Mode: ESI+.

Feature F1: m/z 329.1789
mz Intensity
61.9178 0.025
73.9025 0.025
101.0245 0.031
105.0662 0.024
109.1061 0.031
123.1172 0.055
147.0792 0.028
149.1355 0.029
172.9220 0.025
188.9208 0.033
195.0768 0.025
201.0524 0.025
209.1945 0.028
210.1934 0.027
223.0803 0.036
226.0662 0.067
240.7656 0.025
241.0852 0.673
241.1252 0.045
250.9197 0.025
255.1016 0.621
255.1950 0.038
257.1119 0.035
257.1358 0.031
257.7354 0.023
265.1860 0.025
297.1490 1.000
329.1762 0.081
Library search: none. Ranked ion formulas (unconfirmed): C20H25O4+ 0.25. Small ions: 123.1172 C9H15+. tR 10.4 min.

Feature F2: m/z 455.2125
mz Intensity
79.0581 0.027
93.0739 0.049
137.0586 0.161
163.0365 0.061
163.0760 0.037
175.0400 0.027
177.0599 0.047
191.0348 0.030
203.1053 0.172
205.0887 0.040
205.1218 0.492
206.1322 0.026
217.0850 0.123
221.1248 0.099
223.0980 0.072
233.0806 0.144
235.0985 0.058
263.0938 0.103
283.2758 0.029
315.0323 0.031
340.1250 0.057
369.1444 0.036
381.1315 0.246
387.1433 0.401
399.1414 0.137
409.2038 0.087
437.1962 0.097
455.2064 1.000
C26H31O7+; most likely C26H30O7 as [M+H]+. No structure assigned. This scan alone may not settle the call. tR 10.5 min.
Peak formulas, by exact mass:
- 455.2064 C26H31O7+ (precursor)
- 437.1962 C26H29O6+ loss of H2O
- 409.2038 C25H29O5+ loss of CH2O2
- 399.1414 C22H23O7+ loss of C4H8
- 387.1433 C21H23O7+ loss of C5H8
- 381.1315 C22H21O6+ loss of C4H10O
- 263.0938 C14H15O5+ loss of C12H16O2
- 235.0985 C13H15O4+
- 233.0806 C13H13O4+
- 223.0980 C12H15O4+
- 217.0850 C13H13O3+
- 205.1218 C13H17O2+
- 191.0348 C10H7O4+
- 175.0400 C10H7O3+
- 163.0760 C10H11O2+

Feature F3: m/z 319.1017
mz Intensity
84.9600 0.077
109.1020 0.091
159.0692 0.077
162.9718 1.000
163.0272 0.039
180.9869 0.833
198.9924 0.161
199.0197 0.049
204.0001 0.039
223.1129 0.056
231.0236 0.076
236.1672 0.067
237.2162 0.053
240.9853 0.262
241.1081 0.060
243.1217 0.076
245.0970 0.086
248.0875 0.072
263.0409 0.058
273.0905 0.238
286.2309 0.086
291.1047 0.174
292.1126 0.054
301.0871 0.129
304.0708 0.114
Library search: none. No formula scored well. Losses from the precursor: CO to 291.1047. Small ions: 109.1020 C8H13+. tR 10.5 min.

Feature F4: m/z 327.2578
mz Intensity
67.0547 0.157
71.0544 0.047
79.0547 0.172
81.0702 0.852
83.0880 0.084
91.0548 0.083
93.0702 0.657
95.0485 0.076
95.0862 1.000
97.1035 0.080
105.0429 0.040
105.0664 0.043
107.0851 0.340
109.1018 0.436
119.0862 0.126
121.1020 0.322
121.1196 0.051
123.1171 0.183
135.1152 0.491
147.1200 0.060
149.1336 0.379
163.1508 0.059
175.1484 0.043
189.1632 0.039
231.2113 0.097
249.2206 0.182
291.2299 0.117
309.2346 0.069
C19H35O4+; most likely C19H34O4 as [M+H]+. No structure assigned. Likely class: Fatty Acyls. This scan alone may not settle the call. tR 10.6 min.
Candidates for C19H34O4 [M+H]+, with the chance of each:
- Avocadyne Acetate, C#CCCCCCCCCCCCC(O)CC(O)COC(C)=O (0.30)
- 1,2-dihydroxyheptadec-16-yn-4-yl acetate, C#CCCCCCCCCCCCC(CC(O)CO)OC(C)=O (0.04)
- not listed (0.66)
Peak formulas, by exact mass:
- 249.2206 C17H29O+ loss of C2H6O3
- 231.2113 C17H27+ loss of C2H8O4
- 175.1484 C13H19+ loss of C6H16O4
- 149.1336 C11H17+ loss of C8H18O4
- 123.1171 C9H15+
- 121.1020 C9H13+
- 119.0862 C9H11+
- 109.1018 C8H13+
- 107.0851 C8H11+
- 95.0862 C7H11+
- 95.0485 C6H7O+
- 93.0702 C7H9+
- 91.0548 C7H7+
- 81.0702 C6H9+
- 79.0547 C6H7+
- 67.0547 C5H7+

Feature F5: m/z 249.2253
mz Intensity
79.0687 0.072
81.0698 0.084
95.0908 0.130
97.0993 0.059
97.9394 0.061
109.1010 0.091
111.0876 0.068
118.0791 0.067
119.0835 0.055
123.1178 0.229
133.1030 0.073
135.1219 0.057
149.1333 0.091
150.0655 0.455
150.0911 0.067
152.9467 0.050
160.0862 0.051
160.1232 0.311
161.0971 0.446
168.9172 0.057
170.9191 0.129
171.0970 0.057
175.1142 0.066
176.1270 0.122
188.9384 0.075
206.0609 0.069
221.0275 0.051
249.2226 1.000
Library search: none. No formula scored well. tR 10.7 min.

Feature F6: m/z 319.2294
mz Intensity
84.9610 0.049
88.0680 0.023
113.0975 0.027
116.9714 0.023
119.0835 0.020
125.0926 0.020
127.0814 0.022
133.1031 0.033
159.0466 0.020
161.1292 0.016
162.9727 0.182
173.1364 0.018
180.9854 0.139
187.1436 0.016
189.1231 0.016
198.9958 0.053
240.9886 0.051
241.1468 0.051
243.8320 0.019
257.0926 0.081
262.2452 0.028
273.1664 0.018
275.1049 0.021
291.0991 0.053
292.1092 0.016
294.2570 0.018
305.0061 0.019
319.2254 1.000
Ion formula probably C20H31O3+. This scan alone may not settle the call. tR 10.7 min.

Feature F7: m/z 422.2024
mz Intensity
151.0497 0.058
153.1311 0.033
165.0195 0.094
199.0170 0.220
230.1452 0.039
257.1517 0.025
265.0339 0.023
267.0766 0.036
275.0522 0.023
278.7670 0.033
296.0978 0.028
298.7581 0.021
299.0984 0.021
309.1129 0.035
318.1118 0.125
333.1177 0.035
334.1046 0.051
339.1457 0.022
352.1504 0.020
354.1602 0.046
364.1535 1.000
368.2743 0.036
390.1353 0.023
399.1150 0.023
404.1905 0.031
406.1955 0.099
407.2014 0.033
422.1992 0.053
Tentatively Linsitinib, CC1(O)CC(c2nc(-c3ccc4ccc(-c5ccccc5)nc4c3)c3c(N)nccn23)C1 (C26H23N5O, [M+H]+). tR 10.8 min.
Candidates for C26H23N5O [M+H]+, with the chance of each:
- Linsitinib, CC1(O)CC(c2nc(-c3ccc4ccc(-c5ccccc5)nc4c3)c3c(N)nccn23)C1 (0.58)
- not listed (0.42)
Peak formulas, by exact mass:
- 422.1992 C26H24N5O+ (precursor)
- 364.1535 C23H18N5+ loss of C3H6O
- 354.1602 C23H20N3O+ loss of C3H4N2

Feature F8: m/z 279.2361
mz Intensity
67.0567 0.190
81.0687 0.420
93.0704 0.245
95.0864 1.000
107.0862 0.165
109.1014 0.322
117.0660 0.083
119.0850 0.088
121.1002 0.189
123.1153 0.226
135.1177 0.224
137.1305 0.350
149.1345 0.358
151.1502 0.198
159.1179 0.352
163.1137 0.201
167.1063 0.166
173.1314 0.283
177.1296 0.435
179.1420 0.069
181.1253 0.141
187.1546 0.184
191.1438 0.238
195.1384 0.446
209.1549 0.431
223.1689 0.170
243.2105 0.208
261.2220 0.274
Ion formula C18H31O2+; adduct and structure open. Likely class: Fatty Acyls. tR 10.8 min.
Peak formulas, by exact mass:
- 261.2220 C18H29O+ loss of H2O
- 243.2105 C18H27+ loss of 2 H2O
- 223.1689 C14H23O2+ loss of C4H8
- 209.1549 C13H21O2+ loss of C5H10
- 195.1384 C12H19O2+ loss of C6H12
- 191.1438 C13H19O+ loss of C5H12O
- 179.1420 C12H19O+ loss of C6H12O
- 167.1063 C10H15O2+ loss of C8H16
- 135.1177 C10H15+ loss of C8H16O2
- 121.1002 C9H13+ loss of C9H18O2
- 119.0850 C9H11+ loss of C9H20O2
- 109.1014 C8H13+ loss of C10H18O2
- 107.0862 C8H11+ loss of C10H20O2
- 95.0864 C7H11+ loss of C11H20O2
- 93.0704 C7H9+ loss of C11H22O2
- 81.0687 C6H9+ loss of C12H22O2

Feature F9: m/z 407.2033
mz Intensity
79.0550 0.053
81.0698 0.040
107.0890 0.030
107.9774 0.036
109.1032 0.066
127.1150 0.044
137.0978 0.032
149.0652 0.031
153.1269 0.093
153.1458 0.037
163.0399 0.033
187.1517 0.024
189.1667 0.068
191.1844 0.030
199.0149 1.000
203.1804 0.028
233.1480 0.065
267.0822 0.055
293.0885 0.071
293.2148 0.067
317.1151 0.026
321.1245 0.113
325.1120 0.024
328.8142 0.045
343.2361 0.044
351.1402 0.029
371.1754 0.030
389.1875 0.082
Ion formula probably C23H32ClO4+. tR 10.8 min.
Peak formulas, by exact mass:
- 389.1875 C23H30ClO3+ loss of H2O
- 321.1245 C18H22ClO3+ loss of C5H10O
- 199.0149 C9H8ClO3+
- 153.1269 C10H17O+
- 79.0550 C6H7+

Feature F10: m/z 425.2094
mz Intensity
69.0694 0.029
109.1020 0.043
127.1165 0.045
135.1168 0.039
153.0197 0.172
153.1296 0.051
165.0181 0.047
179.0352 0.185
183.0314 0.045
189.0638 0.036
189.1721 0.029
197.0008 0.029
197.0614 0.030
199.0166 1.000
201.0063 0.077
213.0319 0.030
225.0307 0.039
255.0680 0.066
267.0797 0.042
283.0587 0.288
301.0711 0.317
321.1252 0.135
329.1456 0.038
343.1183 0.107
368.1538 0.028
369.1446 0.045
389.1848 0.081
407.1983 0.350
Ion formula probably C23H34ClO5+. This scan alone may not settle the call. tR 10.9 min.
Candidates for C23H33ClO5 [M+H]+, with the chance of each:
- Chlorocylindrocarpol, CC(=CCc1c(O)c(Cl)c(C)c(C=O)c1O)CCC=C(C)CCC(O)C(C)(C)O (0.13)
- not listed (0.87)
Peak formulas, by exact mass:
- 407.1983 C23H32ClO4+ loss of H2O
- 369.1446 C19H26ClO5+ loss of C4H8
- 321.1252 C18H22ClO3+ loss of C5H12O2
- 267.0797 C14H16ClO3+ loss of C9H18O2
- 199.0166 C9H8ClO3+
- 179.0352 C9H7O4+
- 165.0181 C8H5O4+
- 153.0197 C7H5O4+
- 109.1020 C8H13+

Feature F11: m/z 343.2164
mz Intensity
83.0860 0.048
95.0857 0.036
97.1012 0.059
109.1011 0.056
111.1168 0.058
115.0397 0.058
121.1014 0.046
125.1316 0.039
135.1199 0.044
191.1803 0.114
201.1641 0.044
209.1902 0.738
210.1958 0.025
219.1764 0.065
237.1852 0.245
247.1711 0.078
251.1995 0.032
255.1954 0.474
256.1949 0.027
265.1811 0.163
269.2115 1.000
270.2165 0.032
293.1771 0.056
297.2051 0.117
[M+H]+ of C18H30O6; a weak lead is 2-(1-carboxydodecyl)-5-oxooxolane-2-carboxylic acid, CCCCCCCCCCCC(C(=O)O)C1(C(=O)O)CCC(=O)O1 or something close to it. tR 10.9 min.
Candidates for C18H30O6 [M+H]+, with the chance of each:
- 2-(2-methoxycarbonyl-5-oxooxolan-2-yl)dodecanoic acid, CCCCCCCCCCC(C(=O)O)C1(C(=O)OC)CCC(=O)O1 (0.14)
- CCCCCCCCCCC(C(=O)OC)C1(C(=O)O)CCC(=O)O1 (in silico) (0.07)
- 2-(1-carboxydodecyl)-5-oxooxolane-2-carboxylic acid, CCCCCCCCCCCC(C(=O)O)C1(C(=O)O)CCC(=O)O1 (0.06)
- not listed (0.73)
Peak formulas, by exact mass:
- 297.2051 C17H29O4+ loss of CH2O2
- 293.1771 C17H25O4+ loss of CH6O2
- 269.2115 C16H29O3+ loss of C2H2O3
- 265.1811 C16H25O3+ loss of C2H6O3
- 255.1954 C15H27O3+ loss of C3H4O3
- 247.1711 C16H23O2+ loss of C2H8O4
- 237.1852 C15H25O2+ loss of C3H6O4
- 219.1764 C15H23O+ loss of C3H8O5
- 209.1902 C14H25O+ loss of C4H6O5
- 201.1641 C15H21+ loss of C3H10O6
- 191.1803 C14H23+ loss of C4H8O6
- 121.1014 C9H13+
- 115.0397 C5H7O3+
- 111.1168 C8H15+
- 109.1011 C8H13+
- 97.1012 C7H13+
- 83.0860 C6H11+

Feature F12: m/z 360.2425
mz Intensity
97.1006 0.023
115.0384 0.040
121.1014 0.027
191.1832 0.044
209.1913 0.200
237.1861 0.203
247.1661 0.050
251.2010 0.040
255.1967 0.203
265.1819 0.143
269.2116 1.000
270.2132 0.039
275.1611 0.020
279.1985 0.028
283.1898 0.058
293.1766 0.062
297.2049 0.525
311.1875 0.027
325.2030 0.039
[M+NH4]+ of C18H30O6; a weak lead is 2-(1-carboxydodecyl)-5-oxooxolane-2-carboxylic acid, CCCCCCCCCCCC(C(=O)O)C1(C(=O)O)CCC(=O)O1 or something close to it. tR 10.9 min.
Candidates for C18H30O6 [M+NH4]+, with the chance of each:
- 2-(2-methoxycarbonyl-5-oxooxolan-2-yl)dodecanoic acid, CCCCCCCCCCC(C(=O)O)C1(C(=O)OC)CCC(=O)O1 (0.21)
- 2-(1-carboxydodecyl)-5-oxooxolane-2-carboxylic acid, CCCCCCCCCCCC(C(=O)O)C1(C(=O)O)CCC(=O)O1 (0.10)
- CCCCCCCCCCC(C(=O)OC)C1(C(=O)O)CCC(=O)O1 (in silico) (0.03)
- not listed (0.66)
Peak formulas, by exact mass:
- 297.2049 C17H29O4+ loss of CH5NO2
- 293.1766 C17H25O4+ loss of CH9NO2
- 283.1898 C16H27O4+ loss of C2H7NO2
- 269.2116 C16H29O3+ loss of C2H5NO3
- 265.1819 C16H25O3+ loss of C2H9NO3
- 255.1967 C15H27O3+ loss of C3H7NO3
- 251.2010 C16H27O2+ loss of C2H7NO4
- 237.1861 C15H25O2+ loss of C3H9NO4
- 209.1913 C14H25O+ loss of C4H9NO5

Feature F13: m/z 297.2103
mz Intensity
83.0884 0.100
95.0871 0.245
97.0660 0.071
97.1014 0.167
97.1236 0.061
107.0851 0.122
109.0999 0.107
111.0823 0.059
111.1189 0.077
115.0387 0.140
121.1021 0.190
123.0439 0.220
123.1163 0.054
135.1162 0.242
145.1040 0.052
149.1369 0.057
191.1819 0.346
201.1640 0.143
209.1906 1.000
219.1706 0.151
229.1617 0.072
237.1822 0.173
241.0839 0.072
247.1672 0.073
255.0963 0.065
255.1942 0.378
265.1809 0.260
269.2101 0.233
Ion formula probably C17H29O4+. This scan alone may not settle the call. tR 10.9 min.
Peak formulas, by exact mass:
- 269.2101 C16H29O3+ loss of CO
- 265.1809 C16H25O3+ loss of CH4O
- 255.1942 C15H27O3+ loss of C2H2O
- 209.1906 C14H25O+ loss of C3H4O3
- 201.1640 C15H21+ loss of C2H8O4
- 135.1162 C10H15+ loss of C7H14O4
- 123.1163 C9H15+ loss of C8H14O4
- 123.0439 C7H7O2+ loss of C10H22O2
- 121.1021 C9H13+ loss of C8H16O4
- 115.0387 C5H7O3+ loss of C12H22O
- 107.0851 C8H11+ loss of C9H18O4
- 97.1014 C7H13+
- 97.0660 C6H9O+

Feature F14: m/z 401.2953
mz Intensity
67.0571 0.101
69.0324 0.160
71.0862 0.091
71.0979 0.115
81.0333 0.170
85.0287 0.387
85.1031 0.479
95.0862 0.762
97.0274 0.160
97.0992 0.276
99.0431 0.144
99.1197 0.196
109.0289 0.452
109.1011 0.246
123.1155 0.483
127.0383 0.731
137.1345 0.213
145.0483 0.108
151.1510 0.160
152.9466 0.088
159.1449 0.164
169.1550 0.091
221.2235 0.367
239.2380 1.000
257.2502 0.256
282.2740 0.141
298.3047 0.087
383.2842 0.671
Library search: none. No formula scored well. Losses from the precursor: H2O to 383.2842. Small ions: 109.1011 C8H13+, 95.0862 C7H11+, 85.0287 C4H5O2+, 71.0862 C5H11+. tR 11.0 min.

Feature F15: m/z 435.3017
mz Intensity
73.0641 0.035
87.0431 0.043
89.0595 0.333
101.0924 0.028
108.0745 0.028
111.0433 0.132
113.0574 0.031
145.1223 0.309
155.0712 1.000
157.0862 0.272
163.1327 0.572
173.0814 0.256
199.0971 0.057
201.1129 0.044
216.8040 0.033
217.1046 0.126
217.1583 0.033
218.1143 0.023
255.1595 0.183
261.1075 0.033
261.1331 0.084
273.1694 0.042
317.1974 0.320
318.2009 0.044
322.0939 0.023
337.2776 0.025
[M+H]+ of C22H42O8; a weak lead is Bis[2-(2-butoxyethoxy)ethyl] hexandioate, CCCCOCCOCCOC(=O)CCCCC(=O)OCCOCCOCCCC or something close to it. This scan alone may not settle the call. tR 11.0 min.
Candidates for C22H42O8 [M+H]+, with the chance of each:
- Bis[2-(2-butoxyethoxy)ethyl] hexandioate, CCCCOCCOCCOC(=O)CCCCC(=O)OCCOCCOCCCC (0.48)
- bis[2-[2-(2-methylpropoxy)ethoxy]ethyl] hexanedioate, CC(C)COCCOCCOC(=O)CCCCC(=O)OCCOCCOCC(C)C (0.06)
- bis[2-(2-butoxyethoxy)ethyl] 2-propylpropanedioate, CCCCOCCOCCOC(=O)C(CCC)C(=O)OCCOCCOCCCC (0.03)
- not listed (0.43)
Peak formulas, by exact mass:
- 317.1974 C16H29O6+ loss of C6H14O2
- 273.1694 C14H25O5+ loss of C8H18O3
- 261.1331 C12H21O6+ loss of C10H22O2
- 201.1129 C10H17O4+
- 199.0971 C10H15O4+
- 173.0814 C8H13O4+
- 163.1327 C8H19O3+
- 157.0862 C8H13O3+
- 155.0712 C8H11O3+
- 145.1223 C8H17O2+
- 111.0433 C6H7O2+
- 89.0595 C4H9O2+
- 87.0431 C4H7O2+

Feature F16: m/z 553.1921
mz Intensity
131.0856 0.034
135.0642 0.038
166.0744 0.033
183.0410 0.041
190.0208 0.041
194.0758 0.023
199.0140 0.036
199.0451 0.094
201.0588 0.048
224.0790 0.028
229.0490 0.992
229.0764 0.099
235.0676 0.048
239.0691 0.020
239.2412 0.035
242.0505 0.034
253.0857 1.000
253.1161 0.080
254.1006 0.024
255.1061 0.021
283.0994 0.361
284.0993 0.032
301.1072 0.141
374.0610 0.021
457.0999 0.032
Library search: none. Ranked ion formulas (unconfirmed): C21H33N2O15+ 0.10. tR 11.1 min.

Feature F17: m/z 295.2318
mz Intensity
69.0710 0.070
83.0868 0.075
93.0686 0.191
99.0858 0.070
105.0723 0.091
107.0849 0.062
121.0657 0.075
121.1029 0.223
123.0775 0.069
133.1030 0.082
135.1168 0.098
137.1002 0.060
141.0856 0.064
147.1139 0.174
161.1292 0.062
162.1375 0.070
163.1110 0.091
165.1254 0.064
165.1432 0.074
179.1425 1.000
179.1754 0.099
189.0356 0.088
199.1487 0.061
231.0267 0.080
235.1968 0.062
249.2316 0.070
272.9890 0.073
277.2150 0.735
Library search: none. No formula scored well. Small ions: 83.0868 C6H11+, 69.0710 C5H9+. tR 11.1 min.

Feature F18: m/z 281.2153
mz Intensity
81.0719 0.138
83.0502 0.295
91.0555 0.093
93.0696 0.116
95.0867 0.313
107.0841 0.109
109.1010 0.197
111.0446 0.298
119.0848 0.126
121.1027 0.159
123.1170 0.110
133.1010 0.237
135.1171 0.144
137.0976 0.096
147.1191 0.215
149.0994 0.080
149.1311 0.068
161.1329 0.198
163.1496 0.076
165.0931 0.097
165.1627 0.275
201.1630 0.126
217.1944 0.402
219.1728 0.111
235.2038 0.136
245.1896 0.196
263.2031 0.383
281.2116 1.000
Ion formula probably C17H29O3+. tR 11.2 min.
Peak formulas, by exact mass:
- 281.2116 C17H29O3+ (precursor)
- 263.2031 C17H27O2+ loss of H2O
- 245.1896 C17H25O+ loss of 2 H2O
- 217.1944 C16H25+ loss of CH2O2 + H2O
- 201.1630 C15H21+ loss of C2H8O3
- 163.1496 C12H19+ loss of C5H10O3
- 161.1329 C12H17+ loss of C5H12O3
- 137.0976 C9H13O+ loss of C8H16O2
- 135.1171 C10H15+ loss of C7H14O3
- 133.1010 C10H13+ loss of C7H16O3
- 123.1170 C9H15+ loss of C8H14O3
- 121.1027 C9H13+ loss of C8H16O3
- 119.0848 C9H11+ loss of C8H18O3
- 111.0446 C6H7O2+ loss of C11H22O
- 109.1010 C8H13+ loss of C9H16O3
- 95.0867 C7H11+ loss of C10H18O3
- 93.0696 C7H9+ loss of C10H20O3
- 91.0555 C7H7+ loss of C10H22O3
- 83.0502 C5H7O+ loss of C12H22O2

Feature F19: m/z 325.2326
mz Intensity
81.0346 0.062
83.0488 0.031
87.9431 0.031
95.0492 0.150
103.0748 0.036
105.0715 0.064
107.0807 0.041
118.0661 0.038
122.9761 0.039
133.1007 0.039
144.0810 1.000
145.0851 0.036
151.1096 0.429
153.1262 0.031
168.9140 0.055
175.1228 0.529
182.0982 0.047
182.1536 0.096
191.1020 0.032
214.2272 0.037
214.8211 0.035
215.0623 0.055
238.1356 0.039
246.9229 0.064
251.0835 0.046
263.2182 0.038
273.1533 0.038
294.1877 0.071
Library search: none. No formula scored well. Small ions: 81.0346 C5H5O+. tR 11.2 min.

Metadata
Acquired on: Maxis II HD Bruker q-TOF
Preparation in this study: Natural product library plate 15 injected at 5 or 10 uL; Bruker Maxis II HD q-TOF, data-dependent MS/MS with varied filtering windows.
Sample: material: NIH natural products library plate 15; method: filtering window 1 Da
Title: Filtering window from 0.5 to 10 Da - NIH natural products plate 15
Tags: Spectral libraries, Filtering windows, NIH
